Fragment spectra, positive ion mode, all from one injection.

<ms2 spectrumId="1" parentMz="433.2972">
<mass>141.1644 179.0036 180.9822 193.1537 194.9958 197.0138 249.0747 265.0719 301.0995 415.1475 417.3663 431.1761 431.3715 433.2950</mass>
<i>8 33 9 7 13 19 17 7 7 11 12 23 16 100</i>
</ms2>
Small ions: 141.1644 C10H21+. Retention 520 s.

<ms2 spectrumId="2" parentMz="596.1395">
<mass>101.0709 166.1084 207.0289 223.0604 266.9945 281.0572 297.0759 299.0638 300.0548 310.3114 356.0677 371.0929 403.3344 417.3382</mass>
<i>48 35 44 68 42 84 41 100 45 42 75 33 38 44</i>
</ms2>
Small ions: 101.0709 C4H9N2O+. Retention 520 s.

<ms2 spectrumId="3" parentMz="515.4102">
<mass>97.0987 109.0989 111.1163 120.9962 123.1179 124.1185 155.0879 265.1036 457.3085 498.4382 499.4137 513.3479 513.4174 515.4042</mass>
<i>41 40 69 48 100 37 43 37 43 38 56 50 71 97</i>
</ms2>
Small ions: 123.1179 C9H15+, 111.1163 C8H15+. Retention 523 s.

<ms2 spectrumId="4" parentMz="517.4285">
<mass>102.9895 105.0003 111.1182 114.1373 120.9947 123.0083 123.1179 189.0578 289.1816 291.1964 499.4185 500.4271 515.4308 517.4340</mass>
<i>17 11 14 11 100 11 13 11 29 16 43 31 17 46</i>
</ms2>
Precursor loses H2O to 499.4185. Best ion formula, uncertain: C33H57O4+. A better scan would help confirm this. Retention 524 s.

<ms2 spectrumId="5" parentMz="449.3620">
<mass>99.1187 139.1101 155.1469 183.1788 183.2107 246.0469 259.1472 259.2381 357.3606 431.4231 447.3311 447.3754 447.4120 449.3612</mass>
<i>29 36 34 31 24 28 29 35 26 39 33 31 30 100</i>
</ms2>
Best ion formula, uncertain: C26H50NaO4+. Another ion of the same compound would help confirm this. Some main peaks are unassigned, so the spectrum may be mixed. Retention 536 s.

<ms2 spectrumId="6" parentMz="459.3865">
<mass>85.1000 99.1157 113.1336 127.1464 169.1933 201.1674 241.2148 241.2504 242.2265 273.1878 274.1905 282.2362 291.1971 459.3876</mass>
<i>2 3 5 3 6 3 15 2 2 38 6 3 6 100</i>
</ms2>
Fragments: 291.1971 C15H31O3S+, 273.1878 C15H29O2S+, 241.2148 C15H29O2+. Best ion formula, uncertain: C27H55O3S+. Retention 538 s.
Structure candidates for C27H54O3S [M+H]+, most likely first: CCCCCCCCCCCCOC(=O)CCS(=O)CCCCCCCCCCCC (in silico) 13%; not listed 87%

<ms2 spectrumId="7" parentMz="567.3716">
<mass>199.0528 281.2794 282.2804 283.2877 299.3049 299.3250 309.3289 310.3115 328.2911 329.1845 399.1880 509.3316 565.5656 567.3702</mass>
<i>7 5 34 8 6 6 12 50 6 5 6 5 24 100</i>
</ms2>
Best ion formula, uncertain: C28H55O11+. This spectrum alone may not be enough to confirm it. Some main peaks are unassigned, so the spectrum may be mixed. Retention 544 s.

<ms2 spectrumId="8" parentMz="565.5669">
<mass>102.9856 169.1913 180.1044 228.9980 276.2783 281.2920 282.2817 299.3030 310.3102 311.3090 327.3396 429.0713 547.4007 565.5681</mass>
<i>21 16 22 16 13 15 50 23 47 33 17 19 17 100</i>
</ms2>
Composition C36H73N2O2+; not identified further. A better scan would help confirm this. Retention 549 s.

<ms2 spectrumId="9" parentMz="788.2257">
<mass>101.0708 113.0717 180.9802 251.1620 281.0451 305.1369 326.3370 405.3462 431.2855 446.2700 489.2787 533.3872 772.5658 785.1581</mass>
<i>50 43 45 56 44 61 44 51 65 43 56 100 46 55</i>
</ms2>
Small ions: 113.0717 C5H9N2O+, 101.0708 C4H9N2O+. Retention 566 s.

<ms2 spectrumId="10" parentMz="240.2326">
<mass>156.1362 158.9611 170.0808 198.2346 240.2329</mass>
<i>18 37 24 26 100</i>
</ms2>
Best ion formula, uncertain: C15H30NO+. Retention 567 s.

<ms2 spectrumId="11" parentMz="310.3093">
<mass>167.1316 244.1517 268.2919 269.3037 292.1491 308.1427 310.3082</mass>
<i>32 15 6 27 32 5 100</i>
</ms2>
Best ion formula, uncertain: C20H40NO+. A better scan would help confirm this. Retention 578 s.

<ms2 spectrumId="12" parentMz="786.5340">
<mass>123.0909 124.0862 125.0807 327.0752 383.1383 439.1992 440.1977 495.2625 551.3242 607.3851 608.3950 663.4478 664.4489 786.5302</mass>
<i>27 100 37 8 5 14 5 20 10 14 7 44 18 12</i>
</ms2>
Small ions: 124.0862 C6H10N3+, 123.0909 C7H11N2+. Retention 590 s.

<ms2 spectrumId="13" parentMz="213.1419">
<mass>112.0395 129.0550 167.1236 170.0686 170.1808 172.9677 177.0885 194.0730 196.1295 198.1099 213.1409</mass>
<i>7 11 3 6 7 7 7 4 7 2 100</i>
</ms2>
No annotation. Retention 597 s.

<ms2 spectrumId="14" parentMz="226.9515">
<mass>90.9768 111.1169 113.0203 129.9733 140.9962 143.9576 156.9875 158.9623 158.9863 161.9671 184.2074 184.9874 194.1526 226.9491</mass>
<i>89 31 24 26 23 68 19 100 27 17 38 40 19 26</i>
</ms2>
Likely salt cluster ion: C3H3O6Na4+. A better scan would help confirm this. Retention 598 s.

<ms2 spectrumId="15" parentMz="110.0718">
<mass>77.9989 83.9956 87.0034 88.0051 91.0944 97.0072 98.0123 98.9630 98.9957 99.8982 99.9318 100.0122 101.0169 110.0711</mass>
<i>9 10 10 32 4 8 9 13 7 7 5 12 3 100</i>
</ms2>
Best ion formula, uncertain: C5H8N3+. A better scan would help confirm this. Retention 599 s.

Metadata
Source: Homo sapiens
MS platform: maXis
Run details: dentition stage: Mixed; method: C18 reverse phase, ESI positive, maXis; clinical group: severe dental caries; extract: methanol-water (4:1); material: saliva
Project: Children Saliva
